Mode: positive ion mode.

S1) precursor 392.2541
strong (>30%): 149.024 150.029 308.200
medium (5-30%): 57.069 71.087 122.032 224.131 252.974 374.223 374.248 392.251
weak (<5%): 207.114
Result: Ion formula probably C21H34N3O4+. Another ion of the same compound would help confirm this. Retention time: 28.3 min.

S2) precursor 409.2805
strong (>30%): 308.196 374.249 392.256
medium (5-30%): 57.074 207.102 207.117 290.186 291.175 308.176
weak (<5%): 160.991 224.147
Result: Ion formula probably C21H37N4O4+. Estimated probability 0.89. Retention time: 28.3 min.
Peaks:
207.102 C12H15O3+
207.117 C16H15+
290.186 C16H24N3O2+
308.196 C16H26N3O3+
392.256 C21H34N3O4+
Candidates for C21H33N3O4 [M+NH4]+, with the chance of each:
0.17 CC(C)(C)C(=O)Nc1cc(NC(=O)C(C)(C)C)c(O)c(NC(=O)C(C)(C)C)c1 (in silico)
0.83 none of these

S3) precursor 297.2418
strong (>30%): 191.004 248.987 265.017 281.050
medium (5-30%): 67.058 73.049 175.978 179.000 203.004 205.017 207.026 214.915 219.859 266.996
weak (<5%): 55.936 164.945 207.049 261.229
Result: Likely siloxane background ion. Estimated probability 0.95. Retention time: 28.6 min.

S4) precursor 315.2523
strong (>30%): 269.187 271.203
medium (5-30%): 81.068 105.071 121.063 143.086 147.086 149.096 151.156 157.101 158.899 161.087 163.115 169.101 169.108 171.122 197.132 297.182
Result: Ion formula probably C18H35O4+. This scan alone may not settle the call. Much of the strong signal is not assigned to this ion. Retention time: 28.6 min.

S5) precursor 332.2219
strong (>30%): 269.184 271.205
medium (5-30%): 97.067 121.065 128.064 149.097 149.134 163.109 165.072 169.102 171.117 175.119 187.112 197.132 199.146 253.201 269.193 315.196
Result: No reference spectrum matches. No formula scored well. Low-mass fragments fit 171.117 C13H15+, 169.102 C13H13+. Retention time: 28.6 min.

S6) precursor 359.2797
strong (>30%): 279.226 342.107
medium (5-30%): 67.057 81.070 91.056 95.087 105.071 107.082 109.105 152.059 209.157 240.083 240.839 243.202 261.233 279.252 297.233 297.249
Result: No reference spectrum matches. No formula scored well. Low-mass fragments fit 105.071 C8H9+, 81.070 C6H9+. Retention time: 28.6 min.

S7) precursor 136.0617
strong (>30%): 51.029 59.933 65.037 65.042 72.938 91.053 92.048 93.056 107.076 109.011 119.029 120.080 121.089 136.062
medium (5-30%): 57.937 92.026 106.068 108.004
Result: Ion formula probably C5H6N5+. Much of the strong signal is not assigned to this ion. Retention time: 28.7 min.

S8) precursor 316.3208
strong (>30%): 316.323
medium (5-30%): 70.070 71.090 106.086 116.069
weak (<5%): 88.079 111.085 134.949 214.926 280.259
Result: Ion formula probably C19H42NO2+. Retention time: 28.7 min.

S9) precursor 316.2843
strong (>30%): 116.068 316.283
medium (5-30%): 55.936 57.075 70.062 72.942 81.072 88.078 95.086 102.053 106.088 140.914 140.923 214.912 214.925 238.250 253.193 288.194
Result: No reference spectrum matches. No formula scored well. Low-mass fragments fit 95.086 C7H11+. Retention time: 28.8 min.

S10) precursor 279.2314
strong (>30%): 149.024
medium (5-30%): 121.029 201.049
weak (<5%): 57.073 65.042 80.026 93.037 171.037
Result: Ion formula probably C18H31O2+. Possibly formed in the source. Much of the strong signal is not assigned to this ion. Retention time: 28.9 min.

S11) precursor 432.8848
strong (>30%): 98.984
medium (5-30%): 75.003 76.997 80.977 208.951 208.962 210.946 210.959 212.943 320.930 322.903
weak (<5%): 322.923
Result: Likely inorganic or metal-containing ion. Estimated probability 0.80. Retention time: 28.9 min.

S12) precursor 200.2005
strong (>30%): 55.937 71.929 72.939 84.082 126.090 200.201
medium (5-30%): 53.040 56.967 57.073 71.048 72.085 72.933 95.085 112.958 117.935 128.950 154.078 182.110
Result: Ion formula probably C12H26NO+. Much of the strong signal is not assigned to this ion. Retention time: 29.0 min.

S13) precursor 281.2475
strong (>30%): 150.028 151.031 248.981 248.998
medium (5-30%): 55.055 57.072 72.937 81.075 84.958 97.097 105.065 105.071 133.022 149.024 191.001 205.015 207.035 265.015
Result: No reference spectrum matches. No formula scored well. Low-mass fragments fit 55.055 C4H7+. Retention time: 29.0 min.

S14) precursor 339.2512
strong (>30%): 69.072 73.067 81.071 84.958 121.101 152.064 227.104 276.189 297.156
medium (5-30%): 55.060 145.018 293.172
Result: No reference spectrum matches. No formula scored well. Low-mass fragments fit 121.101 C9H13+, 81.071 C6H9+. Retention time: 29.0 min.

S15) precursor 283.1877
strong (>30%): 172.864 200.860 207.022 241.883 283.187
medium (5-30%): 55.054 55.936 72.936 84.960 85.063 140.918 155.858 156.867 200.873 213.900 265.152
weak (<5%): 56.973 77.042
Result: Ion formula probably C14H28NaO4+. Another ion of the same compound would help confirm this. Much of the strong signal is not assigned to this ion. Retention time: 29.0 min.

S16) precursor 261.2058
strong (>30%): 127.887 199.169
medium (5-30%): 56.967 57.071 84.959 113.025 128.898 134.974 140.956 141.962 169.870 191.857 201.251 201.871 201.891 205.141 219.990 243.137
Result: C14H29O4+; most likely C14H28O4 as [M+H]+. No structure assigned. Much of the strong signal is not assigned to this ion. Retention time: 29.0 min.

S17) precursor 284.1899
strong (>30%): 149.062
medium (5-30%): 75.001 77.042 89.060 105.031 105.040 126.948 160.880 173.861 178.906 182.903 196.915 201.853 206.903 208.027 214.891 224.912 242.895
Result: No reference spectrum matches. No formula scored well. Retention time: 29.0 min.

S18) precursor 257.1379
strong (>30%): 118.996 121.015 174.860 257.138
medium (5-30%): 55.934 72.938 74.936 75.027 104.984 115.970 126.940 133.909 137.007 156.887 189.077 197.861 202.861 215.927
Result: Ion formula probably C13H21O5+. This spectrum alone may not be enough to confirm it. Much of the strong signal is not assigned to this ion. Retention time: 29.0 min.

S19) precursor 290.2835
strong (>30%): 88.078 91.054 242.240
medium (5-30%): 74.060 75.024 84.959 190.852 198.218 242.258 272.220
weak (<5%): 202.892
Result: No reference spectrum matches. No formula scored well. Low-mass fragments fit 91.054 C7H7+, 74.060 C3H8NO+. Retention time: 29.3 min.

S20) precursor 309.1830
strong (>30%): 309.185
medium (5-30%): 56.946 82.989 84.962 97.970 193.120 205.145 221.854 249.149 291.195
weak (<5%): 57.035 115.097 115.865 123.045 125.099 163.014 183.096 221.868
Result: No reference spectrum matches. No formula scored well. Low-mass fragments fit 115.097 C4H11N4+. Retention time: 29.3 min.

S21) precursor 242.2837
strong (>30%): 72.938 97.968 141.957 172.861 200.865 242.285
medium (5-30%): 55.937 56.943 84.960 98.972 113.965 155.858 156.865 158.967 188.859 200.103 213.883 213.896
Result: Ion formula probably C16H36N+. Much of the strong signal is not assigned to this ion. Retention time: 29.4 min.

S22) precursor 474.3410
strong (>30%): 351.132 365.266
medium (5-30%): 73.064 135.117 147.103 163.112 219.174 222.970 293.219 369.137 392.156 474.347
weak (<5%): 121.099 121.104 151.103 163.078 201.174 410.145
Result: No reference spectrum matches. No formula scored well. Low-mass fragments fit 147.103 C7H15O3+, 135.117 C10H15+. Retention time: 29.6 min.

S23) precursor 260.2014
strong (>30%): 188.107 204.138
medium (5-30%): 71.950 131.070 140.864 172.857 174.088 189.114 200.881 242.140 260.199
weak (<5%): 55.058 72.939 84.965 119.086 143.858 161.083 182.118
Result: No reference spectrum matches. Candidate ion formulas, none certain: C17H26NO+ 0.63. Assuming C17H26NO+: fragments: 204.138 C13H18NO+, 188.107 C12H14NO+. Mass differences fit C4H8 to 204.138. Retention time: 29.6 min.

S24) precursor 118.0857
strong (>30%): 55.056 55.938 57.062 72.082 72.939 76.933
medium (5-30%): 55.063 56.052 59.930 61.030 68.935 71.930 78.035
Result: Ion formula C5H12NO2+; adduct and structure open. Much of the strong signal is not assigned to this ion. Retention time: 29.6 min.

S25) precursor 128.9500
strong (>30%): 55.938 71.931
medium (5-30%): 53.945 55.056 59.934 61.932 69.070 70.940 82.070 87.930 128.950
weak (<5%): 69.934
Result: Likely inorganic or metal-containing ion. Estimated probability 0.80. Retention time: 29.6 min.

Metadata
Source given for the study: vinegar
MS platform: Agilent 5977B,  TripleTOF5600
Material: commercial vinegar
Dataset: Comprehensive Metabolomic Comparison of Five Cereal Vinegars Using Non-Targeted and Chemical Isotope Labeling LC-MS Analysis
Keywords: GC-MS, LC-MS
Repository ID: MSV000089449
